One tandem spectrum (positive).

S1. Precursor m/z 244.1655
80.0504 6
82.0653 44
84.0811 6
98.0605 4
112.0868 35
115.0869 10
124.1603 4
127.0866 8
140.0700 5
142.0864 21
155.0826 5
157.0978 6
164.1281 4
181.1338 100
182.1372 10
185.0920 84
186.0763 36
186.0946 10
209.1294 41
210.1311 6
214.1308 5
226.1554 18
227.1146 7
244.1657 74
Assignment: Ion formula probably C11H22N3O3+. Estimated probability 0.56. tR 298 s.
Peaks: 80.0504 C5H6N+; 82.0653 C5H8N+; 84.0811 C5H10N+; 98.0605 C5H8NO+; 112.0868 C5H10N3+; 115.0869 C5H11N2O+; 127.0866 C6H11N2O+; 140.0700 C7H10NO2+; 142.0864 C7H12NO2+; 157.0978 C7H13N2O2+ (loss of C4H9NO); 164.1281 C7H18NO3+ (loss of C4H4N2); 181.1338 C10H17N2O+ (loss of CH5NO2); 185.0920 C8H13N2O3+ (loss of C3H9N); 209.1294 C11H17N2O2+ (loss of H2O + NH3); 226.1554 C11H20N3O2+ (loss of H2O); 244.1657 precursor

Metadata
Sample origin: Homo sapiens
Instrument: Q Exactive
Method: HILIC positive DDA Q Exactive
Extract: methanol, then water/methanol 4:1
Material: sputum
Clinical group: cystic fibrosis
Treatment: tobramycin
Title: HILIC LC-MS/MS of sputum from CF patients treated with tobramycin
Tags: Cystic fibrosis, HILIC, Sputum
